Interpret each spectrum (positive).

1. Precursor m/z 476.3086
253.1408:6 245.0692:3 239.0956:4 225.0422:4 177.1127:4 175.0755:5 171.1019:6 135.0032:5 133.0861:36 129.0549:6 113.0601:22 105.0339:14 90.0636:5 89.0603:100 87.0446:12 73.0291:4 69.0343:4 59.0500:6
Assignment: Fragments with one fitting formula: 133.0861 C6H13O3+, 129.0549 C6H9O3+, 113.0601 C6H9O2+, 89.0603 C4H9O2+, 87.0446 C4H7O2+, 59.0500 C3H7O+. Commonly read as 133.0861 (polyethylene glycol unit), 89.0603 (polyethylene glycol unit), though other structures fit. Retention time: 16.6 min.

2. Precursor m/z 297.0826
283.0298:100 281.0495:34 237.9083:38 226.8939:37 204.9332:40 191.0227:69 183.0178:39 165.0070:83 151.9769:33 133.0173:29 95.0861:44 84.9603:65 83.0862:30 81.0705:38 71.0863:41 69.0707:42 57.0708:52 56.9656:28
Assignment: Fragments with one fitting formula: 95.0861 C7H11+, 83.0862 C6H11+, 81.0705 C6H9+, 71.0863 C5H11+, 69.0707 C5H9+. Retention time: 16.6 min.

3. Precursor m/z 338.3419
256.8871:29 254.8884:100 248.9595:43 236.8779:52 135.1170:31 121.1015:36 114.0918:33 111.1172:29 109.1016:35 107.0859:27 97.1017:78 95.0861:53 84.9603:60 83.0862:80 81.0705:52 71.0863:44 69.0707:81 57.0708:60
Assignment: Fragments with one fitting formula: 135.1170 C10H15+, 121.1015 C9H13+, 114.0918 C6H12NO+, 111.1172 C8H15+, 109.1016 C8H13+, 107.0859 C8H11+, 97.1017 C7H13+, 95.0861 C7H11+, 83.0862 C6H11+, 81.0705 C6H9+, 71.0863 C5H11+, 69.0707 C5H9+. Retention time: 16.6 min.

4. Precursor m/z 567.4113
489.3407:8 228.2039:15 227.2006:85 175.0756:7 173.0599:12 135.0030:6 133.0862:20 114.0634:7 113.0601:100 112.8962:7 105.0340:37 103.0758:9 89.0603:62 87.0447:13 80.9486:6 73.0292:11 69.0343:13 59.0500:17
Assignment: Fragments with one fitting formula: 133.0862 C6H13O3+, 113.0601 C6H9O2+, 103.0758 C5H11O2+, 89.0603 C4H9O2+, 87.0447 C4H7O2+, 73.0292 C3H5O2+, 69.0343 C4H5O+, 59.0500 C3H7O+. Commonly read as 133.0862 (polyethylene glycol unit), 89.0603 (polyethylene glycol unit), though other structures fit. Retention time: 16.6 min.

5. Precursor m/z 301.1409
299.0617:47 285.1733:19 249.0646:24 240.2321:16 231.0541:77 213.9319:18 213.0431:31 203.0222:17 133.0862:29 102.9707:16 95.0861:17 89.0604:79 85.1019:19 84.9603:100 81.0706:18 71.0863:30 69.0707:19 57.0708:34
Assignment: Fragments with one fitting formula: 133.0862 C6H13O3+, 95.0861 C7H11+, 89.0604 C4H9O2+, 85.1019 C6H13+, 81.0706 C6H9+, 71.0863 C5H11+, 69.0707 C5H9+. Commonly read as 133.0862 (polyethylene glycol unit), 89.0604 (polyethylene glycol unit), though other structures fit. Retention time: 16.6 min.

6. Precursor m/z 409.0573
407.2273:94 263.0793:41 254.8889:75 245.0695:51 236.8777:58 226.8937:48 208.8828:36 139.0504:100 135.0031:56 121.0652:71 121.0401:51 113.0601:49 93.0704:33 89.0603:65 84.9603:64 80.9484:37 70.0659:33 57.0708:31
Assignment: Fragments with one fitting formula: 139.0504 C6H7N2O2+, 121.0652 C8H9O+, 113.0601 C6H9O2+, 93.0704 C7H9+, 89.0603 C4H9O2+, 70.0659 C4H8N+. Commonly read as 89.0603 (polyethylene glycol unit), 70.0659 (proline immonium), though other structures fit. Retention time: 16.6 min.

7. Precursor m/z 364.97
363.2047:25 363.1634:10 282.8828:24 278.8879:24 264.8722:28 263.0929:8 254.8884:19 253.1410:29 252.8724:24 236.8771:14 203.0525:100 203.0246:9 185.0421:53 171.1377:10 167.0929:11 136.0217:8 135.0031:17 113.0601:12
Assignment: Fragments with one fitting formula: 113.0601 C6H9O2+. Retention time: 16.6 min.

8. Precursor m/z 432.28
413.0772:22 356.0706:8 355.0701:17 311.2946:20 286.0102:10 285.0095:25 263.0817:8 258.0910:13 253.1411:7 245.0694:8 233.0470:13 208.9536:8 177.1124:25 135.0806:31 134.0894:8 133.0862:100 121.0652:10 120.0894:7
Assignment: Fragments with one fitting formula: 135.0806 C9H11O+, 133.0862 C6H13O3+, 121.0652 C8H9O+. Commonly read as 133.0862 (polyethylene glycol unit), though other structures fit. Retention time: 16.6 min.

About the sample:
Organism or sample type: Theonella swinhoei
Acquired on: Q Exactive
Preparation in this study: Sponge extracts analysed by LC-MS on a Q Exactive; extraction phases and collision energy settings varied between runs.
Dataset: Theonella swinhoei (white chemotype)
